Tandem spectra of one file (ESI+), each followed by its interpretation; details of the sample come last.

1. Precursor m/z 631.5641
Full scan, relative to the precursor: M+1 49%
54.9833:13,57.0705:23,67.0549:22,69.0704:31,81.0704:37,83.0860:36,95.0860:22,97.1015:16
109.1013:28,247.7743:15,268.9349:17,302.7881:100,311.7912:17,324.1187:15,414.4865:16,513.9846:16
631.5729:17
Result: No confident formula. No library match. Observed at 16.4 min. Collision energy 30.

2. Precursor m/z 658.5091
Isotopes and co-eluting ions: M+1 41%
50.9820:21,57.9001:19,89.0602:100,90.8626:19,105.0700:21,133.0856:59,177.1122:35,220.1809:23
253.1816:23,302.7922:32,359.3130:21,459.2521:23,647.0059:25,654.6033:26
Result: Best ion formula, uncertain: C33H72NO11+. The call may need more than this one scan. Observed at 16.4 min. Collision energy 30.

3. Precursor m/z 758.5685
72.9315:9,74.0970:100 C4H12N+,124.0099:9,154.1349:11,184.0729:95 C5H15NO4P+,209.1471:10,239.0948:9,257.0181:11
283.7709:11,299.0617:24,302.7896:39,367.3314:11,384.3255:12,386.3416:18 C26H44NO+,537.6953:10,692.1016:12
Result: Ion C42H81NO8P+, likely [M+H]+ of C42H80NO8P; structure open. Likely class: Glycerophospholipids. The spectrum may be mixed. Observed at 16.3 min. Collision energy 30.

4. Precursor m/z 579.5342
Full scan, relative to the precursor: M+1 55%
57.0705:100 C4H9+,62.9253:23,69.0704:40 C5H9+,71.0860:96 C5H11+,77.0839:25,81.0702:35 C6H9+,83.0857:36 C6H11+,85.1015:61 C6H13+
95.0857:83 C7H11+,97.1014:41 C7H13+,109.1013:41 C8H13+,190.8535:25,264.8275:23,302.7943:72,346.1765:24
Result: Ion C37H71O4+, likely [M+H-H2O]+ of C37H72O5; structure open. Observed at 16.5 min. Collision energy 30.

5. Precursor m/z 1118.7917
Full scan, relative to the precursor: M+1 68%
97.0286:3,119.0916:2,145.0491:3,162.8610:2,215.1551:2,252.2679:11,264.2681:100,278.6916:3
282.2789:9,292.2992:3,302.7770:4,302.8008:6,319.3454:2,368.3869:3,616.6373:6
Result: Composition C60H112NO17+; not identified further. Observed at 16.5 min. Collision energy 30.

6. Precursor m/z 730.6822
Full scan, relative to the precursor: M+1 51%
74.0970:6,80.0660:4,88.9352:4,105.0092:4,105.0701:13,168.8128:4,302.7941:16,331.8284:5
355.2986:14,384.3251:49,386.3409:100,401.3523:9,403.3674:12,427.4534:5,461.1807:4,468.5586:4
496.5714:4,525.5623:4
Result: Tentative formulas, best first: C44H93NO4P+ 0.44. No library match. Observed at 16.4 min. Collision energy 30.

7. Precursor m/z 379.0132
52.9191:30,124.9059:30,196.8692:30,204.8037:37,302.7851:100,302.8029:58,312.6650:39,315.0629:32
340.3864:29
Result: Reads as inorganic or metal-containing ion. Observed at 16.5 min. Collision energy 30.

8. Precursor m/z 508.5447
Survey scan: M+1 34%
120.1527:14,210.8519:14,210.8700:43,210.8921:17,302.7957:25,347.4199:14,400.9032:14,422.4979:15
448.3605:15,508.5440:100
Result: Reads as inorganic or metal-containing ion. Observed at 16.3 min. Collision energy 30.

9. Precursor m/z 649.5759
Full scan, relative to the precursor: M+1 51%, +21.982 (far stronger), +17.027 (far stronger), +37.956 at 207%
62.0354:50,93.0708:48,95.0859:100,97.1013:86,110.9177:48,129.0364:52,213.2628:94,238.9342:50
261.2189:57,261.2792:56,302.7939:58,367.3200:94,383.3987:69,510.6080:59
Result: Best ion formula, uncertain: C41H77O5+. Observed at 16.5 min. Collision energy 30.

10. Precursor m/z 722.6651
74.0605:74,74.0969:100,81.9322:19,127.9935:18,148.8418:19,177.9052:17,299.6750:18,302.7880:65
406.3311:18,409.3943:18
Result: No confident formula. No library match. The spectrum may be mixed. Observed at 16.5 min. Collision energy 30.

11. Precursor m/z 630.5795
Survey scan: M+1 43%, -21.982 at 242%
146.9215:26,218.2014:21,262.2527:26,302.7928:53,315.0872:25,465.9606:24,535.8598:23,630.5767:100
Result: Reads as inorganic or metal-containing ion. Observed at 16.4 min. Collision energy 30.

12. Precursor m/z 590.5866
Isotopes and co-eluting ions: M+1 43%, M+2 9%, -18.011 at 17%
61.9246:7,62.0648:11,211.1308:9,211.1396:31,211.1528:22,222.0160:5,224.2370:7 C15H30N+,236.2371:100 C16H30N+
244.9753:6,250.2531:7 C17H32N+,254.2480:10 C16H32NO+,273.1584:6,282.2046:5,302.7827:8,302.7998:12,366.9431:6
433.3694:7
Result: Probably Cer 39:1;O2, C39H77NO3, as [M+H-H2O]+. Observed at 16.5 min. Collision energy 30.

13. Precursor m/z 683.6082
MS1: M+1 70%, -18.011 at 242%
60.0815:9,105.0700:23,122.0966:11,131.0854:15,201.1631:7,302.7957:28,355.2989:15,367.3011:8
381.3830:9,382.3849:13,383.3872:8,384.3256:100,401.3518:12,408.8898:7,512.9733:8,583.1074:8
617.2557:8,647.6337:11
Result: Mass differences fit HCl to 647.6337. No confident formula. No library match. Observed at 16.4 min. Collision energy 30.

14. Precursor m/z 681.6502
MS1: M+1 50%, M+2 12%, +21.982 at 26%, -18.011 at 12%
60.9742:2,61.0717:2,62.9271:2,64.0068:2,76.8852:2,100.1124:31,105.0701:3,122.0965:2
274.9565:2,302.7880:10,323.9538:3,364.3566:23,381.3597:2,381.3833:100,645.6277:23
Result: Composition C42H85N2O4+; not identified further. Observed at 16.2 min. Collision energy 30.

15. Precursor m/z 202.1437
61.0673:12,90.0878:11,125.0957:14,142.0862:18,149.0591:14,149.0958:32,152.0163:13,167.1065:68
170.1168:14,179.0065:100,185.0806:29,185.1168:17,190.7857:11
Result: Ion C10H20NO3+, likely [M+NH4]+ of C10H16O3; structure open. The spectrum may be mixed. Observed at 16.3 min. Collision energy 30.

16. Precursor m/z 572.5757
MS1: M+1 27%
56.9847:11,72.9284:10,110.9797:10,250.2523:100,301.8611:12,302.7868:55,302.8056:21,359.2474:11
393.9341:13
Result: Reads as inorganic or metal-containing ion. Observed at 16.4 min. Collision energy 30.

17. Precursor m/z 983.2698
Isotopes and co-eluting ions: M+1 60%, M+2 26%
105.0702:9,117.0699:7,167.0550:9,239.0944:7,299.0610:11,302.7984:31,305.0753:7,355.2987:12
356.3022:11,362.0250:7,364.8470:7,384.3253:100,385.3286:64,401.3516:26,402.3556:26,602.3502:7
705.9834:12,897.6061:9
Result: No confident formula. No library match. Observed at 16.3 min. Collision energy 30.

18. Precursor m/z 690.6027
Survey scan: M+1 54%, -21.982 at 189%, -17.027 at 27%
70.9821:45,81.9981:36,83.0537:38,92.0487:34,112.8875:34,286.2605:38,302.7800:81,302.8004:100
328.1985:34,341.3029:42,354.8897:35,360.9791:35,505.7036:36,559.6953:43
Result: Reads as inorganic or metal-containing ion. Observed at 16.2 min. Collision energy 30.

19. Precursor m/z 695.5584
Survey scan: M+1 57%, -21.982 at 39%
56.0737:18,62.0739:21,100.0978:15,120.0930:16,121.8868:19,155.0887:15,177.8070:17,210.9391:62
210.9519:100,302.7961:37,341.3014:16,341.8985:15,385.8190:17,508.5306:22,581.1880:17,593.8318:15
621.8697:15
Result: Reads as inorganic or metal-containing ion. Observed at 16.2 min. Collision energy 30.

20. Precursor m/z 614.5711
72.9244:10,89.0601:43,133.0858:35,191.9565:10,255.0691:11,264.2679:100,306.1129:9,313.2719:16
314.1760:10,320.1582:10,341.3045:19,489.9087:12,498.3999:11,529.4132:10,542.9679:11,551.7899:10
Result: Best ion formula, uncertain: C37H76NO5+. The spectrum may be mixed. Observed at 16.5 min. Collision energy 30.

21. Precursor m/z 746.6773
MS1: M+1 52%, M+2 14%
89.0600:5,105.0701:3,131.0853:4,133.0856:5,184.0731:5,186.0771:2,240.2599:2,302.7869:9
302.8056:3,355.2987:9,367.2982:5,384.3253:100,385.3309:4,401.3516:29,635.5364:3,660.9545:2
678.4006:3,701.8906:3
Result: Tentative formulas, best first: C44H93NO5P+ 0.34. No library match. Observed at 16.3 min. Collision energy 30.

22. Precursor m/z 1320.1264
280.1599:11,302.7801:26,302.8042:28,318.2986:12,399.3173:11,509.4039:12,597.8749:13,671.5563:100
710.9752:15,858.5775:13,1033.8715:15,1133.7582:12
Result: Best ion formula, uncertain: C82H152NaO10+. Another ion of the same compound would help confirm this. Much of the strong signal is not assigned to this ion. Observed at 16.5 min. Collision energy 30.

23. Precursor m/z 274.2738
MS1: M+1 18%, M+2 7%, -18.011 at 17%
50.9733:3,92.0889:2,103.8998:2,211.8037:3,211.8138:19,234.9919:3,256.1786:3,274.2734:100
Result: Best ion formula, uncertain: C16H36NO2+. Observed at 16.2 min. Collision energy 30.

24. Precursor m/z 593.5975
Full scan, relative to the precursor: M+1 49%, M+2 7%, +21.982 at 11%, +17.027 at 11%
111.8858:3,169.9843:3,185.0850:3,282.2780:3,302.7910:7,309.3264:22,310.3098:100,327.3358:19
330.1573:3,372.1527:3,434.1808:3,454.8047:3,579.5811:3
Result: Best ion formula, uncertain: C38H77N2O2+. This scan alone may not settle the call. Observed at 16.2 min. Collision energy 30.

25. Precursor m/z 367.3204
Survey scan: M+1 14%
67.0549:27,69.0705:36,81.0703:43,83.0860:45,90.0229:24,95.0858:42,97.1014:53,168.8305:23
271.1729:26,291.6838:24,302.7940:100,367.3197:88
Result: No confident formula. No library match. Observed at 16.4 min. Collision energy 30.

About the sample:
Acquired on: Thermo Q Exactive HF-X Orbitrap
Preparation in this study: Cells treated 24 h, MTBE/methanol lipid extraction with SPLASH LIPIDOMIX internal standard; reversed phase C30 LC, Q Exactive HF-X, polarity switching, MS 200-1400 m/z.
Run type: pooled QC
Method: data-dependent MS2, positive mode
This injection: material: Hep3B Cells; chromatography: Reversed phase; Thermo Accucore C30 (150 x 2.1mm,2.6um)
Project: Hep3B PNPLA3 wild type and PNPLA3(I148M) lipidomics
